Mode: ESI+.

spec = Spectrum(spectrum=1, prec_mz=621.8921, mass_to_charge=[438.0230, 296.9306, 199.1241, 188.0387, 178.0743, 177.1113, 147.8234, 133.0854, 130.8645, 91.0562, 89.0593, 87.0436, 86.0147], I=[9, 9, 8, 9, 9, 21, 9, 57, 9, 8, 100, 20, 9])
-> Formula candidates: C13H15BrClKN3O16+, score 0.47. The spectrum may be mixed. Observed at 1.5 min. Energy setting: 35.

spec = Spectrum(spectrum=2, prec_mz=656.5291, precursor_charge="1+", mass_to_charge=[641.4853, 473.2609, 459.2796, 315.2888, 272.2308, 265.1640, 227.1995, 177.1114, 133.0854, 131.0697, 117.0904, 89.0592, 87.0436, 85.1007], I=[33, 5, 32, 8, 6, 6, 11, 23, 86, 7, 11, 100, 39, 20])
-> [M+NH4]+ of C34H70O10; a weak lead is CCCCCCCCCCCCCCCCOCCOCCOCCOCCOCCOCCOCCOCCOCCO or something close to it. Observed at 1.8 min. Energy setting: 35.
Annotated peaks: 315.2888: C19H39O3+; 265.1640: C12H25O6+; 227.1995: C14H27O2+; 131.0697: C6H11O3+; 117.0904: C6H13O2+; 87.0436: C4H7O2+; 85.1007: C6H13+
Possible structures for C34H70O10 [M+NH4]+ (probability): CCCCCCCCCCCCCCCCOCCOCCOCCOCCOCCOCCOCCOCCOCCO 0.62; not listed 0.38

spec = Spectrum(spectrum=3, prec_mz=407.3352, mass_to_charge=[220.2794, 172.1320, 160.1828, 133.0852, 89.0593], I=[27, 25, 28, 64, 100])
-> [M+H]+ of C22H46O6; a weak lead is Laureth-5, CCCCCCCCCCCCOCCOCCOCCOCCOCCO or something close to it. Observed at 1.8 min. Energy setting: 35.
Possible structures for C22H46O6 [M+H]+ (probability): Laureth-5, CCCCCCCCCCCCOCCOCCOCCOCCOCCO 0.52; CCCCCCOCCOCCOCCOCCOCCOCCCCCC 0.10; CCCCCCCOCCOCCOCCOCCOCCOCCCCC 0.07; CCCCCCCCOCCOCCOCCOCCOCCOCCCC 0.03; not listed 0.28

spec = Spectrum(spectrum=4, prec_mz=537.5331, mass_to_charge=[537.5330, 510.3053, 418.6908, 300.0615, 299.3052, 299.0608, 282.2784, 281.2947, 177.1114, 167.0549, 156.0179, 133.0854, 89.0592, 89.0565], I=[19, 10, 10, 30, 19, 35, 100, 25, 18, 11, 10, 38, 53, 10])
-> Ion formula probably C34H69N2O2+. The spectrum may be mixed. Observed at 1.6 min. Energy setting: 35.
Annotated peaks: 537.5330: C34H69N2O2+ (precursor); 299.3052: C18H39N2O+; 282.2784: C18H36NO+; 281.2947: C18H37N2+
Possible structures for C34H68N2O2 [M+H]+ (probability): N-[2-(hexadecanoylamino)ethyl]hexadecanamide, CCCCCCCCCCCCCCCC(=O)NCCNC(=O)CCCCCCCCCCCCCCC 0.43; not listed 0.57

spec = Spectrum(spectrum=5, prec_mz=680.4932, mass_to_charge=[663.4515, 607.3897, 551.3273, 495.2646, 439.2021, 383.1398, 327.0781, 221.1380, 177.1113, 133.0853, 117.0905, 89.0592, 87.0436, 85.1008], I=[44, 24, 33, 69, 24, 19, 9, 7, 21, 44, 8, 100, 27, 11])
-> Formula candidates: C35H70NO11+, score 0.27. Observed at 2.0 min. Energy setting: 35.

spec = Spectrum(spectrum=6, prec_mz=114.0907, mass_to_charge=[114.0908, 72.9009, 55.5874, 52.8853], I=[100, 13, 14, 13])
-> Composition C6H12NO+; not identified further. This scan alone may not settle the call. Observed at 1.5 min. Energy setting: 35.

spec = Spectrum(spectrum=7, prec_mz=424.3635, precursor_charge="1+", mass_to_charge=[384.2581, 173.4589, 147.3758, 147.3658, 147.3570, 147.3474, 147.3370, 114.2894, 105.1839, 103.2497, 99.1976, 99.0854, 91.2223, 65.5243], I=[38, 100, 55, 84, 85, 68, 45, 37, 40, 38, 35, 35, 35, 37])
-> Ion formula probably C22H50NO6+. This scan alone may not settle the call. Much of the strong signal is not assigned to this ion. Observed at 1.6 min. Energy setting: 35.

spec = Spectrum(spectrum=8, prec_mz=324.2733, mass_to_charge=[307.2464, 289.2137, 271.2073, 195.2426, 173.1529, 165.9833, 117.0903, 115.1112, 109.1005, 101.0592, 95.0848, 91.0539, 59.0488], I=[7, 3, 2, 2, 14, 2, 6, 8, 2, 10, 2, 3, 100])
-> Ion C16H38NO5+, likely [M+NH4]+ of C16H34O5; structure open. Observed at 1.8 min. Energy setting: 35.
Annotated peaks: 307.2464: C16H35O5+ (loss of NH3); 173.1529: C10H21O2+; 117.0903: C6H13O2+; 115.1112: C7H15O+; 101.0592: C5H9O2+; 59.0488: C3H7O+
Possible structures for C16H34O5 [M+NH4]+ (probability): CCCCOCC(C)OCC(C)OCC(C)OCC(C)O 0.30; 3-[3-[3-(3-butoxypropoxy)propoxy]propoxy]propan-1-ol, CCCCOCCCOCCCOCCCOCCCO 0.21; 2-[2-[2-(2-butoxypropoxy)propoxy]propoxy]propan-1-ol, CCCCOC(C)COC(C)COC(C)COC(C)CO 0.07; not listed 0.42

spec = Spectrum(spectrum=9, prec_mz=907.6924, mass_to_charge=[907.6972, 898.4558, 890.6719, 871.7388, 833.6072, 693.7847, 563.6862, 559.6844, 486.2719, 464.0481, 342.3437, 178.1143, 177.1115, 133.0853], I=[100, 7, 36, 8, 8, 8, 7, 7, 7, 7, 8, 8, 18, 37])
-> No confident match or formula. Observed at 1.9 min. Energy setting: 35.

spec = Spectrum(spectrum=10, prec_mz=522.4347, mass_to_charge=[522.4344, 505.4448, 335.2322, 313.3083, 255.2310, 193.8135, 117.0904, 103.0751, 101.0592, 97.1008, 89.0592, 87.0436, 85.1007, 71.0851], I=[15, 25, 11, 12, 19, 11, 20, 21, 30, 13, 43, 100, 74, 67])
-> Formula candidates: C28H60NO7+, score 0.91. The first would be C28H56O7 as [M+NH4]+. If C28H60NO7+: assigned ions: 313.3083 C20H41O2+, 255.2310 C16H31O2+, 117.0904 C6H13O2+, 103.0751 C5H11O2+, 101.0592 C5H9O2+, 97.1008 C7H13+, 87.0436 C4H7O2+, 85.1007 C6H13+, 71.0851 C5H11+. The spectrum may be mixed. Observed at 1.7 min. Energy setting: 35.

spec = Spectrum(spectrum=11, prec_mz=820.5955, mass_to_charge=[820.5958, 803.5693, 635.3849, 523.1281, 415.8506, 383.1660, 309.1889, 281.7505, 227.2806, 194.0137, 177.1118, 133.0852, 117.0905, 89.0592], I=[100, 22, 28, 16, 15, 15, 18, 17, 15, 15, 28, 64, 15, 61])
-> Mass differences fit NH3 to 803.5693. Observed at 1.9 min. Energy setting: 35.

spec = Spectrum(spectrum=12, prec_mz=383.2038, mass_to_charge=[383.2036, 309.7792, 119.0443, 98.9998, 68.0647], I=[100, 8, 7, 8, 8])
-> Composition C18H32NaO7+; not identified further. Another ion of the same compound would help confirm this. Observed at 1.7 min. Energy setting: 35.

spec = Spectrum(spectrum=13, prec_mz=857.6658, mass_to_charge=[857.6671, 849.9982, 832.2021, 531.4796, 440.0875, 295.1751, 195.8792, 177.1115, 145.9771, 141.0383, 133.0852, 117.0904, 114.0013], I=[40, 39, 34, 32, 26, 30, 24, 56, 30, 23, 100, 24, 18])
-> No confident match or formula. Observed at 1.8 min. Energy setting: 35.

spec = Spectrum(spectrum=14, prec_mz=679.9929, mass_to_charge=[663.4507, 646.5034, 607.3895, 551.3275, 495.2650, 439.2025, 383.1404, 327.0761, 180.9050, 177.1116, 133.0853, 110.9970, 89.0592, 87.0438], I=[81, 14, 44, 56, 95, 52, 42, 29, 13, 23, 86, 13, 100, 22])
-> Not annotated. The spectrum may be mixed. Observed at 2.0 min. Energy setting: 35.

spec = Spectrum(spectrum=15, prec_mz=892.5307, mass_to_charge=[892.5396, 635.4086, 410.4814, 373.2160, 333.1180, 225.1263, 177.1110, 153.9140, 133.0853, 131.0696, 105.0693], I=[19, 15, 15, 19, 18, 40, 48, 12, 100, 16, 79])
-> No annotation. Observed at 1.9 min. Energy setting: 35.

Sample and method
Source: Homo sapiens
Instrument: Obitrap ID-X Tribrid
Study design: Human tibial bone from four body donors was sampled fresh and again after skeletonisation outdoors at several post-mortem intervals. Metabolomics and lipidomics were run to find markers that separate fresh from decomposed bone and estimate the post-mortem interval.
This injection: material: tibial bone; time: 834 days post-mortem; method: HILIC, positive ESI, metabolomics; decomposition stage: Skeletonised; clinical group: deceased body donor
Study: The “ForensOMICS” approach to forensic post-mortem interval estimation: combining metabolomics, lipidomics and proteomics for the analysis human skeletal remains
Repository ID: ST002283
